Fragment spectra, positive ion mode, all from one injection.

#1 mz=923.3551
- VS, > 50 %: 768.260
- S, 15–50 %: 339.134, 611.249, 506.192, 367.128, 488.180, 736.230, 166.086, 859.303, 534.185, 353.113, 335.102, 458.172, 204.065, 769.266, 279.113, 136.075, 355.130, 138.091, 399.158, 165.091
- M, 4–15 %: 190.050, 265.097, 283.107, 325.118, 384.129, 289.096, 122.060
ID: Small ions: 138.091 C8H12NO+, 122.060 C7H8NO+. Energy setting: 27.5.

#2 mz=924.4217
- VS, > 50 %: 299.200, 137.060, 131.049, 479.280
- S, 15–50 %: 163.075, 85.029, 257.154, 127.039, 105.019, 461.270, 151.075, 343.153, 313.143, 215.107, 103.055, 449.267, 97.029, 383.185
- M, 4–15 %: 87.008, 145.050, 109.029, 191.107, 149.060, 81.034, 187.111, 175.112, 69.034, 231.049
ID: Small ions: 145.050 C6H9O4+, 127.039 C6H7O3+, 109.029 C6H5O2+, 105.019 C3H5O4+, 103.055 C8H7+, 97.029 C5H5O2+, 87.008 C3H3O3+, 81.034 C5H5O+. Energy setting: 27.5.

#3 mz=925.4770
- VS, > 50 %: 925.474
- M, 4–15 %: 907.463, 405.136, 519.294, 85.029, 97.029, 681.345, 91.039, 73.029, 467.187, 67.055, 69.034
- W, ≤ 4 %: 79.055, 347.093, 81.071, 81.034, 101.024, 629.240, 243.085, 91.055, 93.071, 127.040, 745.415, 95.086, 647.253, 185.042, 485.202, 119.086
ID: C45H74NaO18+; most likely C45H74O18 as [M+Na]+. No structure assigned. Confidence 0.90. Energy setting: 27.5.
Peaks:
  m/z 925.474 precursor
  m/z 745.415 C39H62NaO12+
  m/z 681.345 C33H54NaO13+
  m/z 519.294 C27H44NaO8+
  m/z 485.202 C23H33O11+
  m/z 467.187 C30H27O5+
  m/z 405.136 C15H26NaO11+
  m/z 243.085 C9H16NaO6+
  m/z 185.042 C6H10NaO5+
  m/z 127.040 C6H7O3+
  m/z 119.086 C9H11+
  m/z 101.024 C4H5O3+
  m/z 97.029 C5H5O2+
  m/z 95.086 C7H11+
  m/z 93.071 C7H9+
  m/z 91.055 C7H7+
  m/z 91.039 C3H7O3+
  m/z 85.029 C4H5O2+
  m/z 81.071 C6H9+
  m/z 81.034 C5H5O+
  m/z 79.055 C6H7+
  m/z 73.029 C3H5O2+
  m/z 69.034 C4H5O+
  m/z 67.055 C5H7+

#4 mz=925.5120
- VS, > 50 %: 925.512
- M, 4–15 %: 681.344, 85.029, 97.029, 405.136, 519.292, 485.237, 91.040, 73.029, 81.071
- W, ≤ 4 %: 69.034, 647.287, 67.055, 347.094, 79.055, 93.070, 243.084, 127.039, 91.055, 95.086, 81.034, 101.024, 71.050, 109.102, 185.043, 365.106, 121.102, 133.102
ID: Tentative composition C46H78NaO17+. Confidence 0.56. Energy setting: 27.5.
Peaks:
  m/z 925.512 precursor
  m/z 519.292 C27H44NaO8+
  m/z 405.136 C15H26NaO11+
  m/z 365.106 C12H22NaO11+
  m/z 243.084 C9H16NaO6+
  m/z 185.043 C6H10NaO5+
  m/z 133.102 C10H13+
  m/z 127.039 C6H7O3+
  m/z 121.102 C9H13+
  m/z 109.102 C8H13+
  m/z 101.024 C4H5O3+
  m/z 97.029 C5H5O2+
  m/z 95.086 C7H11+
  m/z 93.070 C7H9+
  m/z 91.055 C7H7+
  m/z 91.040 C3H7O3+
  m/z 85.029 C4H5O2+
  m/z 81.071 C6H9+
  m/z 81.034 C5H5O+
  m/z 79.055 C6H7+
  m/z 73.029 C3H5O2+
  m/z 71.050 C4H7O+
  m/z 69.034 C4H5O+
  m/z 67.055 C5H7+

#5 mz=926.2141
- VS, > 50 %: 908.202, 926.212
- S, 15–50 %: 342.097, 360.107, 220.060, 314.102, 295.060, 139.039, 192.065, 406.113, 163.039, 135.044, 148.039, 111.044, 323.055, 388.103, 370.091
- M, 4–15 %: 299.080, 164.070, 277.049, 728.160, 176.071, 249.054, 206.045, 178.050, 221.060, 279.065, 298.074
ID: Small ions: 139.039 C7H7O3+, 111.044 C6H7O2+. Energy setting: 27.5.

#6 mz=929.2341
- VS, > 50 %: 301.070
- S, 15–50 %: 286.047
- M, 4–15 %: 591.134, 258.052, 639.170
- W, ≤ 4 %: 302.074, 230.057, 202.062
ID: Tentative composition C43H45O23+. Confidence 0.53. Energy setting: 27.5.
Peaks:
  m/z 639.170 C32H31O14+
  m/z 591.134 C27H27O15+
  m/z 301.070 C16H13O6+
  m/z 286.047 C15H10O6+•

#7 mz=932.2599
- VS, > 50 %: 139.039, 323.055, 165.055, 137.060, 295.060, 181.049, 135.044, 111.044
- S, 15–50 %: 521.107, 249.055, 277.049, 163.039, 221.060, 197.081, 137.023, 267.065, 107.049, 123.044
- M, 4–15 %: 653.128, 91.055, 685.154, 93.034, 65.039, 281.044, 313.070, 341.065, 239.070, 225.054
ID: Small ions: 139.039 C7H7O3+, 123.044 C7H7O2+, 111.044 C6H7O2+, 107.049 C7H7O+, 93.034 C6H5O+, 91.055 C7H7+. Energy setting: 27.5.

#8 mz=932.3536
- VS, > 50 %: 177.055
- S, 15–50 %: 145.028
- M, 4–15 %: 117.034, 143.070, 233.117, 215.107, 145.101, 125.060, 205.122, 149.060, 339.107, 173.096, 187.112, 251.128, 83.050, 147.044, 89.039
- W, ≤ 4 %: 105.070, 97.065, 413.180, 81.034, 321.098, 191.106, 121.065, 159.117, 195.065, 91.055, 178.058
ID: Tentative composition C45H58NO20+. Confidence 0.82. Energy setting: 27.5.
Peaks:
  m/z 339.107 C16H19O8+
  m/z 251.128 C14H19O4+
  m/z 233.117 C14H17O3+
  m/z 215.107 C14H15O2+
  m/z 205.122 C13H17O2+
  m/z 187.112 C13H15O+
  m/z 177.055 C10H9O3+
  m/z 173.096 C12H13O+
  m/z 149.060 C9H9O2+
  m/z 147.044 C9H7O2+
  m/z 145.101 C11H13+
  m/z 145.028 C9H5O2+
  m/z 143.070 C7H11O3+
  m/z 125.060 C7H9O2+
  m/z 117.034 C8H5O+
  m/z 89.039 C7H5+
  m/z 83.050 C5H7O+

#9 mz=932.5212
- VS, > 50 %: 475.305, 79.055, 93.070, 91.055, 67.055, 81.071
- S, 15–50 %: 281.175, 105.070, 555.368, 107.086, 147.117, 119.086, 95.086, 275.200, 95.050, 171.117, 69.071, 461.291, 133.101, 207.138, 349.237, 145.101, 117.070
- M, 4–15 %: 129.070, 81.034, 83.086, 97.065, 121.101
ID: C46H78NO18+; most likely C46H74O18 as [M+NH4]+. No structure assigned. Confidence 0.76. Energy setting: 27.5.
Peaks:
  m/z 555.368 C34H51O6+
  m/z 475.305 C28H43O6+
  m/z 461.291 C27H41O6+
  m/z 349.237 C21H33O4+
  m/z 281.175 C16H25O4+
  m/z 275.200 C18H27O2+
  m/z 207.138 C13H19O2+
  m/z 171.117 C13H15+
  m/z 147.117 C11H15+
  m/z 145.101 C11H13+
  m/z 133.101 C10H13+
  m/z 129.070 C10H9+
  m/z 121.101 C9H13+
  m/z 119.086 C9H11+
  m/z 117.070 C9H9+
  m/z 107.086 C8H11+
  m/z 105.070 C8H9+
  m/z 97.065 C6H9O+
  m/z 95.086 C7H11+
  m/z 95.050 C6H7O+
  m/z 93.070 C7H9+
  m/z 91.055 C7H7+
  m/z 83.086 C6H11+
  m/z 81.071 C6H9+
  m/z 81.034 C5H5O+
  m/z 79.055 C6H7+
  m/z 69.071 C5H9+
  m/z 67.055 C5H7+

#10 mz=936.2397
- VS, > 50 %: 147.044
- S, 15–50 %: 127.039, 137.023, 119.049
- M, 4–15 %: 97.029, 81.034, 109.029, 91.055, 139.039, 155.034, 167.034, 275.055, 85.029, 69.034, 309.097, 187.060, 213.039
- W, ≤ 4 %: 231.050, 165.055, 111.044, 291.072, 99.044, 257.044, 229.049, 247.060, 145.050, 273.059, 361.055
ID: C41H46NO24+; most likely C41H42O24 as [M+NH4]+. No structure assigned. Confidence 0.80. Energy setting: 27.5.
Peaks:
  m/z 309.097 C15H17O7+
  m/z 275.055 C14H11O6+
  m/z 213.039 C9H9O6+
  m/z 187.060 C8H11O5+
  m/z 167.034 C8H7O4+
  m/z 155.034 C7H7O4+
  m/z 147.044 C9H7O2+
  m/z 139.039 C7H7O3+
  m/z 137.023 C7H5O3+
  m/z 127.039 C6H7O3+
  m/z 119.049 C8H7O+
  m/z 109.029 C6H5O2+
  m/z 97.029 C5H5O2+
  m/z 91.055 C7H7+
  m/z 85.029 C4H5O2+
  m/z 81.034 C5H5O+
  m/z 69.034 C4H5O+

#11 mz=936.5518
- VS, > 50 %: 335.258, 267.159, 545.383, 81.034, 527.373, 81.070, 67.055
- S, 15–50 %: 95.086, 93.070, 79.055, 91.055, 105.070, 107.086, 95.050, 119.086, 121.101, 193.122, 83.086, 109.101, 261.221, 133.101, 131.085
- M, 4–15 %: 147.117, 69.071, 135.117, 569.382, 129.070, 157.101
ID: Small ions: 157.101 C12H13+, 147.117 C11H15+, 135.117 C10H15+, 133.101 C10H13+, 131.085 C10H11+, 129.070 C10H9+, 121.101 C9H13+, 119.086 C9H11+, 109.101 C8H13+, 107.086 C8H11+, 105.070 C8H9+, 95.086 C7H11+, 95.050 C6H7O+, 93.070 C7H9+, 91.055 C7H7+, 83.086 C6H11+, 81.070 C6H9+, 81.034 C5H5O+, 79.055 C6H7+. Energy setting: 27.5.

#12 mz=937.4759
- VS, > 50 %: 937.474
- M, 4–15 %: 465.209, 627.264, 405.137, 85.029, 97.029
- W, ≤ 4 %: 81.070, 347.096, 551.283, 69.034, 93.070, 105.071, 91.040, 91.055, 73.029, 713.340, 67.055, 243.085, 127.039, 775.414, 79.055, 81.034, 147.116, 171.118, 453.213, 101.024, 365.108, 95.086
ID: Tentative composition C46H74NaO18+. Confidence 0.63. Energy setting: 27.5.
Peaks:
  m/z 937.474 precursor
  m/z 775.414 C38H63O16+
  m/z 713.340 C35H53O15+
  m/z 551.283 C27H44NaO10+
  m/z 465.209 C22H34NaO9+
  m/z 453.213 C23H33O9+
  m/z 405.137 C15H26NaO11+
  m/z 365.108 C14H21O11+
  m/z 347.096 C12H20NaO10+
  m/z 243.085 C9H16NaO6+
  m/z 171.118 C13H15+
  m/z 147.116 C11H15+
  m/z 127.039 C6H7O3+
  m/z 105.071 C8H9+
  m/z 101.024 C4H5O3+
  m/z 97.029 C5H5O2+
  m/z 95.086 C7H11+
  m/z 93.070 C7H9+
  m/z 91.055 C7H7+
  m/z 91.040 C3H7O3+
  m/z 85.029 C4H5O2+
  m/z 81.070 C6H9+
  m/z 81.034 C5H5O+
  m/z 79.055 C6H7+
  m/z 73.029 C3H5O2+
  m/z 69.034 C4H5O+
  m/z 67.055 C5H7+

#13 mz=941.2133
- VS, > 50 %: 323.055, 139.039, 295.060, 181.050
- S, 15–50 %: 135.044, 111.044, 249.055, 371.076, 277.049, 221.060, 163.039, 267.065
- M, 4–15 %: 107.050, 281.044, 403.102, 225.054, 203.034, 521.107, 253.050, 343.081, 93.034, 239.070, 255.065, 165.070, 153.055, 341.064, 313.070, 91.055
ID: Small ions: 153.055 C8H9O3+, 139.039 C7H7O3+, 111.044 C6H7O2+, 107.050 C7H7O+, 93.034 C6H5O+, 91.055 C7H7+. Energy setting: 27.5.

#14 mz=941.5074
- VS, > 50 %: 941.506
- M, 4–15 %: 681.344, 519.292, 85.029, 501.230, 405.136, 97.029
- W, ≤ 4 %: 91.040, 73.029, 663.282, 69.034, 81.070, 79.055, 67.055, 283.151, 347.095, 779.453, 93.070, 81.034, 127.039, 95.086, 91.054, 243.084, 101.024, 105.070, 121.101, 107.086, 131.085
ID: C46H78NaO18+; most likely C46H78O18 as [M+Na]+. No structure assigned. Confidence 0.75. Energy setting: 27.5.
Peaks:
  m/z 941.506 precursor
  m/z 663.282 C28H48NaO16+
  m/z 519.292 C27H44NaO8+
  m/z 501.230 C22H38NaO11+
  m/z 405.136 C15H26NaO11+
  m/z 347.095 C12H20NaO10+
  m/z 243.084 C9H16NaO6+
  m/z 131.085 C10H11+
  m/z 127.039 C6H7O3+
  m/z 121.101 C9H13+
  m/z 107.086 C8H11+
  m/z 105.070 C8H9+
  m/z 101.024 C4H5O3+
  m/z 97.029 C5H5O2+
  m/z 95.086 C7H11+
  m/z 93.070 C7H9+
  m/z 91.054 C7H7+
  m/z 91.040 C3H7O3+
  m/z 85.029 C4H5O2+
  m/z 81.070 C6H9+
  m/z 81.034 C5H5O+
  m/z 79.055 C6H7+
  m/z 73.029 C3H5O2+
  m/z 69.034 C4H5O+
  m/z 67.055 C5H7+

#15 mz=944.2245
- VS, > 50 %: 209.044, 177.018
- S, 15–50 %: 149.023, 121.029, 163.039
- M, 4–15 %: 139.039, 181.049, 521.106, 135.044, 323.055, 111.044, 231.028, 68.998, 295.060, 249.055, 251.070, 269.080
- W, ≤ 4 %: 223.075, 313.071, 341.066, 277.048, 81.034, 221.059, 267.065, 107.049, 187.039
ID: Small ions: 139.039 C7H7O3+, 111.044 C6H7O2+. Energy setting: 27.5.
